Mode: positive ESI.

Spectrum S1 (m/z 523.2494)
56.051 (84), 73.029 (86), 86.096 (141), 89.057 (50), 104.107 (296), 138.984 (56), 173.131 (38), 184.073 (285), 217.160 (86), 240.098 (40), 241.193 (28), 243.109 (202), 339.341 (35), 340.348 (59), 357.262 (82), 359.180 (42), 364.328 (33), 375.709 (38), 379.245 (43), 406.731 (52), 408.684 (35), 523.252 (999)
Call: Unassigned. RT = 1028 s

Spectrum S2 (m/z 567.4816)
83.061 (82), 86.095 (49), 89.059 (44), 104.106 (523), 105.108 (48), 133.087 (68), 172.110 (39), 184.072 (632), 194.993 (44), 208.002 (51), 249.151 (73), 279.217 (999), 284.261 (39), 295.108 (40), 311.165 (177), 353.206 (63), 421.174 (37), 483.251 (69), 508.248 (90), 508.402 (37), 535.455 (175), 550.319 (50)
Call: Precursor loses CH4O to 535.455. RT = 1037 s

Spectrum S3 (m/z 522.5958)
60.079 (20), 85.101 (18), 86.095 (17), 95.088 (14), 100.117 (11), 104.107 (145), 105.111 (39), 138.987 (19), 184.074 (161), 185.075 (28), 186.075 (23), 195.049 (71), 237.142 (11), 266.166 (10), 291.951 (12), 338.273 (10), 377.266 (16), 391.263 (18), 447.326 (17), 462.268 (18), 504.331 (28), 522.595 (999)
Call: Not annotated. RT = 1037 s

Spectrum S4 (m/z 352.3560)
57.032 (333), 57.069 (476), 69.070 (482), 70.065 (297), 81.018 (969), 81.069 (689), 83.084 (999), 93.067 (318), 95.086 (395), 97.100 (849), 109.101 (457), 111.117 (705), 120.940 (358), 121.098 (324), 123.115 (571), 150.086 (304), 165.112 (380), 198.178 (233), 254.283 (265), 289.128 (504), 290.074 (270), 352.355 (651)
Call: Unassigned. RT = 1038 s

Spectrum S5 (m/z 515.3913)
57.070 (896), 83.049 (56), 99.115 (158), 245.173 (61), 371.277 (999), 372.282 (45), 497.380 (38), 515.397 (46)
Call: Tentatively CCCCC(CC)C(=O)OCC(CO)(COC(=O)C(CC)CCCC)COC(=O)C(CC)CCCC or a related isomer (C29H54O7, [M+H]+). Likely class: Fatty Acyls. Estimated probability 0.51. RT = 1039 s.
Possible structures for C29H54O7 [M+H]+ (probability): CCCCC(CC)C(=O)OCC(CO)(COC(=O)C(CC)CCCC)COC(=O)C(CC)CCCC 41%; CCCC(CCC)C(=O)OCC(CO)(COC(=O)C(CCC)CCC)COC(=O)C(CCC)CCC (in silico) 8%; other 51%
Peaks: 515.397 = C29H55O7+ precursor; 371.277 = C21H39O5+ (C8H16O2 lost); 245.173 = C13H25O4+; 99.115 = C7H15+; 83.049 = C5H7O+; 57.070 = C4H9+

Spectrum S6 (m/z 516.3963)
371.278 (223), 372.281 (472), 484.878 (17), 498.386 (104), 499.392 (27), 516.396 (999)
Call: The ion is C29H55O7+. The selected precursor is its M+1 isotope peak. RT = 1040 s

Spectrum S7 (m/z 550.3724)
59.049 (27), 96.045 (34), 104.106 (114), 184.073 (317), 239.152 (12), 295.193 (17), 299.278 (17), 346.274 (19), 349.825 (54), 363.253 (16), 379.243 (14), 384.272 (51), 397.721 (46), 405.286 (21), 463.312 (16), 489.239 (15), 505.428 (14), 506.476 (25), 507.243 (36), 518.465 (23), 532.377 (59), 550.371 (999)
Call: Not annotated. RT = 1041 s

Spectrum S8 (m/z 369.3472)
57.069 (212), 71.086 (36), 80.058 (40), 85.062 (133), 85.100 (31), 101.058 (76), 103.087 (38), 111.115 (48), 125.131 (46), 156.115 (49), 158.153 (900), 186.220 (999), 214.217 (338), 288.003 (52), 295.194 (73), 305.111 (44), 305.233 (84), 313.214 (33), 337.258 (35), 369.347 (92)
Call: Candidate ion formulas, none certain: C22H45N2O2+ 0.60. The first would be C22H44N2O2 as [M+H]+. If C22H45N2O2+: fragments: 214.217 C13H28NO+, 186.220 C12H28N+, 158.153 C9H20NO+, 111.115 C8H15+, 57.069 C4H9+. RT = 1044 s

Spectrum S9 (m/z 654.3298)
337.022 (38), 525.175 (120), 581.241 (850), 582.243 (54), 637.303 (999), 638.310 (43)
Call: Best ion formula, uncertain: C33H54NO8P2+. This spectrum alone may not be enough to confirm it. Estimated probability 0.68. RT = 1048 s.
Possible structures for C33H50O8P2 [M+NH4]+ (probability): CC(C)(C)c1ccc(OP2(=O)OCC3(CO2)COP(=O)(Oc2ccc(C(C)(C)C)cc2C(C)(C)C)OC3)c(C(C)(C)C)c1 34%; other 66%
Peaks: 637.303 = C33H51O8P2+ (NH3 lost); 581.241 = C29H43O8P2+ (C4H11N lost); 525.175 = C25H35O8P2+ (C8H19N lost)

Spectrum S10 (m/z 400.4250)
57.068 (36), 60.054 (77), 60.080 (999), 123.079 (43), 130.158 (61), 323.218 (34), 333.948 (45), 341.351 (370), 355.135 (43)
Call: Candidate ion formulas, none certain: C24H54N3O+ 0.13. Precursor loses C3H9N to 341.351. RT = 1049 s

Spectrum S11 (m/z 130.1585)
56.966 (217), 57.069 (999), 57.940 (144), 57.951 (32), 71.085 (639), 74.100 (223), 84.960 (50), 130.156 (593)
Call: Candidate ion formulas, none certain: C8H20N+ 0.71. If C8H20N+: fragment formulas: 71.085 C5H11+, 57.069 C4H9+. Precursor loses C3H9N to 71.085. RT = 1050 s

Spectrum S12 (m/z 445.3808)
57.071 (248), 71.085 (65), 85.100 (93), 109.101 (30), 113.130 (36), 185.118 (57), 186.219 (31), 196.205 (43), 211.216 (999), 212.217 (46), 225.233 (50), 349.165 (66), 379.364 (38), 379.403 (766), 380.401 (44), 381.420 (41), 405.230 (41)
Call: Unknown. RT = 1053 s

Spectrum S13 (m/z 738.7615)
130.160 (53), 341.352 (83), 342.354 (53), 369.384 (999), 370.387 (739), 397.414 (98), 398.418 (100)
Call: Best ion formula, uncertain: C46H97N4O2+. The selected precursor is its M+1 isotope peak. Estimated probability 0.66. RT = 1059 s

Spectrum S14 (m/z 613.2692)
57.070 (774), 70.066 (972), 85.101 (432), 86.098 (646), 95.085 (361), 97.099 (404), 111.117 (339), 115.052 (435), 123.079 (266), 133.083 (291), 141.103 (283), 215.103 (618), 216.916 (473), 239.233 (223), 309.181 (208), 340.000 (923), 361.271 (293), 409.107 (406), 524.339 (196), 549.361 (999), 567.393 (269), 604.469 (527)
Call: No annotation. RT = 1066 s

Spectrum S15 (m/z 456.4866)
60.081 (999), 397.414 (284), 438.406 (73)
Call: Candidate ion formulas, none certain: C28H62N3O+ 0.10. Precursor loses C3H9N to 397.414. RT = 1068 s

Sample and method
Source: Mus musculus
Mass spectrometer: 6545 Q-TOF LC/MS
Study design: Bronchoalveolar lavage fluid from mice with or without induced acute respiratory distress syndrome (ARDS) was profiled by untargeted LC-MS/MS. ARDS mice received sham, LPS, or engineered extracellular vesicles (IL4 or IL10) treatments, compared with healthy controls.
Preparation in this study: BALF extracted with chloroform-methanol-water (1:3:1); Agilent 6545 Q-TOF, Poroshell 120 SB-C18 reversed-phase column, positive ESI mode, MS1 threshold 1E4, MS2 1E3.
Run details: health: ARDS; material: bronchoalveolar lavage fluid; extract: chloroform-methanol-water (1:3:1); treatment: ARDS, engineered EVs (IL10); latitude and longitude as deposited: 40.00 N, 83.02 W
Dataset: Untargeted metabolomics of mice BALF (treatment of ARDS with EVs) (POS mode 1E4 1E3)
